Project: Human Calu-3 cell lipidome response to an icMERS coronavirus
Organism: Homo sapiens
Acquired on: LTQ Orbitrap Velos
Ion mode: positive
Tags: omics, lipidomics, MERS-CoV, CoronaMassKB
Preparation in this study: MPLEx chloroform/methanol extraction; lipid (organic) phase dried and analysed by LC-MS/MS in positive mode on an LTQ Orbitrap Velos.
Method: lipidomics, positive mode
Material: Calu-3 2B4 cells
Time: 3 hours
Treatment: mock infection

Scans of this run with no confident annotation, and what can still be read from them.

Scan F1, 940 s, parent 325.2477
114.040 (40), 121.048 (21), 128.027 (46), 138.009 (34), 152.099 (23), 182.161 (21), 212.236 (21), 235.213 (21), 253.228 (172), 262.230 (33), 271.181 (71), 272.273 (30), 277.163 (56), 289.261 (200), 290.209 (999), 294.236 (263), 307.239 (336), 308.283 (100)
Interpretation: Ion formula probably C18H33N2O3+.

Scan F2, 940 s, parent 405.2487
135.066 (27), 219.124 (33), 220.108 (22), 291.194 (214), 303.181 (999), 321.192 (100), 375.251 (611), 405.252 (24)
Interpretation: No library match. Candidate ion formulas, none certain: C21H33N4O4+ 0.55. Top candidate: [M+H]+ of C21H32N4O4. If C21H33N4O4+: fragments: 321.192 C16H25N4O3+, 303.181 C16H23N4O2+.

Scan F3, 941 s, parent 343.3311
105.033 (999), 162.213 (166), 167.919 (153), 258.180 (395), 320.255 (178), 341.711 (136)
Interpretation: Ion formula probably C20H43N2O2+.

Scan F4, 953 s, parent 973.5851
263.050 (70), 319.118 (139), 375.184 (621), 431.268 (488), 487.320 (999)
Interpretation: Ion formula probably C58H87O8P2+. This scan alone may not settle the call.
Ranked candidates for C29H43O4P [2M+H]+: 0.30 CC(C)(C)c1cc2c(c(C(C)(C)C)c1)OP(=O)(O)Oc1c(cc(C(C)(C)C)cc1C(C)(C)C)C2 | 0.70 none of these
Peaks: 375.184 = C18H33O4P2+ | 431.268 = C19H45O6P2+

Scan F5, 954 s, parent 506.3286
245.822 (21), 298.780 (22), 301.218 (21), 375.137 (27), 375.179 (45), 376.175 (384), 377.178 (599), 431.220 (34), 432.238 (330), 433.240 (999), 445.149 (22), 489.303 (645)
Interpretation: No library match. Candidate ion formulas, none certain: C29H48NO4S+ 0.51; C32H45ClN3+ 0.14; C23H49NNaO9+ 0.09. If C29H48NO4S+: main product ions: 489.303 C29H45O4S+, 433.240 C25H37O4S+, 377.178 C21H29O4S+. Losses from the precursor: NH3 to 489.303.

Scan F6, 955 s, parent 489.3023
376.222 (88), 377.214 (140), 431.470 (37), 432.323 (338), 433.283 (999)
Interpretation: Ion formula probably C29H44O4P+. What was isolated is the M+2 isotope of that ion.

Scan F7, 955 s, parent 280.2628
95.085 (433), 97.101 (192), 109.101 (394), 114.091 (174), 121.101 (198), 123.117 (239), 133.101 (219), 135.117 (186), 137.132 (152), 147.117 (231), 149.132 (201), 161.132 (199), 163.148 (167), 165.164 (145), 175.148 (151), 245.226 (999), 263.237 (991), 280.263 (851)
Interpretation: C18H34NO+; most likely C18H33NO as [M+H]+. No structure assigned.
Peaks: 95.085 = C7H11+ | 97.101 = C7H13+ | 109.101 = C8H13+ | 114.091 = C6H12NO+ | 121.101 = C9H13+ | 123.117 = C9H15+ | 133.101 = C10H13+ | 135.117 = C10H15+ | 137.132 = C10H17+ | 147.117 = C11H15+ | 149.132 = C11H17+ | 163.148 = C12H19+ | 165.164 = C12H21+ | 245.226 = C18H29+ (loss of H2O + NH3) | 263.237 = C18H31O+ (loss of NH3) | 280.263 = C18H34NO+ (precursor)

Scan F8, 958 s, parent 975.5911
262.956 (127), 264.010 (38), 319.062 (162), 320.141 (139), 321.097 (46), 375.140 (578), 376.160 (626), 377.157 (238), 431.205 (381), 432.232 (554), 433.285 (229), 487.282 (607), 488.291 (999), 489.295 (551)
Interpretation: Ion formula probably C58H87O8P2+. What was isolated is the M+2 isotope of that ion.

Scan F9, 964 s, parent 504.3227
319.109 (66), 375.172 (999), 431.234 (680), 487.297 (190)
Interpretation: Ion formula probably C29H47NO4P+.
Ranked candidates for C29H43O4P [M+NH4]+: 0.47 CC(C)(C)c1cc2c(c(C(C)(C)C)c1)OP(=O)(O)Oc1c(cc(C(C)(C)C)cc1C(C)(C)C)C2 | 0.53 none of these
Peaks: 319.109 = C17H20O4P+ | 375.172 = C21H28O4P+ | 431.234 = C25H36O4P+ (loss of C4H11N) | 487.297 = C29H44O4P+ (loss of NH3)

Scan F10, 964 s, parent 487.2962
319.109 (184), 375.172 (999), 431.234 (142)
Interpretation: [M+H]+ of C29H43O4P; best candidate, uncertain: CC(C)(C)c1cc2c(c(C(C)(C)C)c1)OP(=O)(O)Oc1c(cc(C(C)(C)C)cc1C(C)(C)C)C2. Class: Organic phosphoric acids and derivatives.
Ranked candidates for C29H43O4P [M+H]+: 0.54 CC(C)(C)c1cc2c(c(C(C)(C)C)c1)OP(=O)(O)Oc1c(cc(C(C)(C)C)cc1C(C)(C)C)C2 | 0.04 CC(C)(C)c1ccc2c(C(C)(C)C)c1Cc1c(C(C)(C)C)ccc(c1C(C)(C)C)OP(=O)(O)O2 | 0.04 COP1(=O)Oc2c(cc(C(C)(C)C)cc2C(C)(C)C)-c2cc(C(C)(C)C)cc(C(C)(C)C)c2O1 | 0.04 CC(C)(C)c1cc2c(c(C(C)(C)C)c1)Cc1c(cc(C(C)(C)C)cc1C(C)(C)C)OP(=O)(O)O2 | 0.34 none of these
Peaks: 319.109 = C17H20O4P+ | 375.172 = C21H28O4P+ | 431.234 = C25H36O4P+ (loss of C4H8)

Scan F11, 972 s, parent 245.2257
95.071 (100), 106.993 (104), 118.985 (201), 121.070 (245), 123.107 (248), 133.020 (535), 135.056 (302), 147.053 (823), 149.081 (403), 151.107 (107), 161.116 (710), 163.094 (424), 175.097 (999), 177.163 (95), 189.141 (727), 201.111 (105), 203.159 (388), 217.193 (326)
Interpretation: Composition C18H29+; not identified further. This scan alone may not settle the call. Some main peaks are unassigned, so the spectrum may be mixed.

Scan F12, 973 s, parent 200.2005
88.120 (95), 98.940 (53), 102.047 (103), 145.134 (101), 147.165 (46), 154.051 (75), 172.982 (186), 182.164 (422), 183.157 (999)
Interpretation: Ion formula probably C12H26NO+. Some main peaks are unassigned, so the spectrum may be mixed.

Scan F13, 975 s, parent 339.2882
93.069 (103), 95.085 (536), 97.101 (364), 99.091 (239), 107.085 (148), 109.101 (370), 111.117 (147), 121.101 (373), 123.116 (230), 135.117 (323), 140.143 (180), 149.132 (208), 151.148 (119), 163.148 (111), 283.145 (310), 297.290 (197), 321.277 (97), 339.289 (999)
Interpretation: C21H39O3+; most likely C21H40O4 as [M+H-H2O]+. No structure assigned.
Peaks: 93.069 = C7H9+ | 95.085 = C7H11+ | 97.101 = C7H13+ | 107.085 = C8H11+ | 109.101 = C8H13+ | 111.117 = C8H15+ | 121.101 = C9H13+ | 123.116 = C9H15+ | 135.117 = C10H15+ | 149.132 = C11H17+ | 151.148 = C11H19+ | 163.148 = C12H19+ | 321.277 = C21H37O2+ (loss of H2O) | 339.289 = C21H39O3+ (precursor)

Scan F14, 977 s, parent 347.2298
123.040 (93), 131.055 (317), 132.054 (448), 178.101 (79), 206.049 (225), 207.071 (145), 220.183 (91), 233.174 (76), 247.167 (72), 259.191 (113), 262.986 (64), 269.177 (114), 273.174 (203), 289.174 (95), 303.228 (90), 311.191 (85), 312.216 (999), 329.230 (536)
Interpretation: C18H32N2NaO3+; most likely C18H32N2O3 as [M+Na]+. No structure assigned. This scan alone may not settle the call.
Peaks: 247.167 = C14H24NaO2+

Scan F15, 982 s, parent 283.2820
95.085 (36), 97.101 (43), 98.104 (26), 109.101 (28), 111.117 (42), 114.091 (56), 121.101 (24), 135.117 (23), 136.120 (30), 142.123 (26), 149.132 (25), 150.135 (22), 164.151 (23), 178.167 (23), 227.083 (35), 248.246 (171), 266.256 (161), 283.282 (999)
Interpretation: Composition C18H36NO+; not identified further. What was isolated is the M+1 isotope of that ion.

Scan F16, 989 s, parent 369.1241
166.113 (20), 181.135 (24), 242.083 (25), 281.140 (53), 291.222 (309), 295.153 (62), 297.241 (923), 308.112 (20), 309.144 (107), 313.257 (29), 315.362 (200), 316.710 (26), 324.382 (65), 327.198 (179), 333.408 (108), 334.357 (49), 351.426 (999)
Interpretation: Ion formula probably C21H22O4P+. This scan alone may not settle the call. Some main peaks are unassigned, so the spectrum may be mixed.

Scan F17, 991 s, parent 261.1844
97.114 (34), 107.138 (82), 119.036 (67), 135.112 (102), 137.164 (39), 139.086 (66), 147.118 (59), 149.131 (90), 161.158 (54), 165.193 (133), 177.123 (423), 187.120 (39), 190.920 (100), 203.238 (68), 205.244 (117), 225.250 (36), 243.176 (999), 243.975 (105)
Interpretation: Composition C17H25O2+; not identified further. This scan alone may not settle the call.

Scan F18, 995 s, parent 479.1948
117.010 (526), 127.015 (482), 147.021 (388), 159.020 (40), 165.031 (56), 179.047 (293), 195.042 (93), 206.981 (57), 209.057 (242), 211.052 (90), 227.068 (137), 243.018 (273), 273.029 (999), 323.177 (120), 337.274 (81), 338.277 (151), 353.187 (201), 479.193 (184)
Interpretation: C21H37O8P2+; most likely C21H36O8P2 as [M+H]+. No structure assigned.
Ranked candidates for C21H36O8P2 [M+H]+: 0.13 COP(=O)(OC)OCC1(CO)COP(Oc2ccc(C(C)(C)C)cc2C(C)(C)C)OC1 (in silico) | 0.87 none of these
Peaks: 127.015 = C2H8O4P+ | 147.021 = C5H8O3P+ | 159.020 = C6H8O3P+ | 165.031 = C5H10O4P+ | 179.047 = C6H12O4P+ | 195.042 = C6H12O5P+ | 206.981 = C2H9O7P2+ | 209.057 = C7H14O5P+ | 211.052 = C10H12O3P+ | 243.018 = C6H13O6P2+ | 273.029 = C7H15O7P2+ | 323.177 = C18H28O3P+ | 353.187 = C19H30O4P+ | 479.193 = C21H37O8P2+ (precursor)

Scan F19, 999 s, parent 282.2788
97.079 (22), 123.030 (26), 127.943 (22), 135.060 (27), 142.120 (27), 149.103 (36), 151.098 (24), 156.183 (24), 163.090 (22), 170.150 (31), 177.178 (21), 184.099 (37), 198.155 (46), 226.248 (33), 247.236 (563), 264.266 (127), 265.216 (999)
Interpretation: Ion formula probably C18H36NO+. Some main peaks are unassigned, so the spectrum may be mixed.

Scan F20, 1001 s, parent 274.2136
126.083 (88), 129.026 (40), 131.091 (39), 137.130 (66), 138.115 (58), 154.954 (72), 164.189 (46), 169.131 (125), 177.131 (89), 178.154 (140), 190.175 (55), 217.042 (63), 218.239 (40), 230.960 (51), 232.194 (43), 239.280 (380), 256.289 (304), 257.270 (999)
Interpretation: Composition C16H29NNaO+; not identified further. This ion alone may not settle the call. Some main peaks are unassigned, so the spectrum may be mixed.

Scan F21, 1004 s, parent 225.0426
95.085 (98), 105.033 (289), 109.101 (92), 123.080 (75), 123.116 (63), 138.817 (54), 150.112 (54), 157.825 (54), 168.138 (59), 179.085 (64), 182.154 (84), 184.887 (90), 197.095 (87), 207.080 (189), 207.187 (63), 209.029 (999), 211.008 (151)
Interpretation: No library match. No formula scored well.

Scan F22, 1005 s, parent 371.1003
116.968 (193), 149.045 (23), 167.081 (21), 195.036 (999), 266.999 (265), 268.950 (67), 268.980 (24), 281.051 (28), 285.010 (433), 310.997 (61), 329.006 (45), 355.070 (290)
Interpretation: Reads as siloxane background ion.

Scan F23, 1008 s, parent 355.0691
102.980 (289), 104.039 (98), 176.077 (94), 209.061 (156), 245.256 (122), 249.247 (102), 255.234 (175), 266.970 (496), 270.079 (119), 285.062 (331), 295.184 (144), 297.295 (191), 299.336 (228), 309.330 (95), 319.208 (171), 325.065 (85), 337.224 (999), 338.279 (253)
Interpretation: Reads as siloxane background ion. This scan alone may not settle the call.

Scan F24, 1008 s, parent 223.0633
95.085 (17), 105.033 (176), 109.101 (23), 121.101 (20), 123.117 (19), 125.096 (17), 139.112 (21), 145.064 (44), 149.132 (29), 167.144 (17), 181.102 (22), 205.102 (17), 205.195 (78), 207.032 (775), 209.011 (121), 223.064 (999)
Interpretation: Reads as siloxane background ion.

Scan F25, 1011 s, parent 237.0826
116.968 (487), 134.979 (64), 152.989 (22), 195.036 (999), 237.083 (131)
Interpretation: Reads as calcium adduct ion (CaC8H21O3S+).
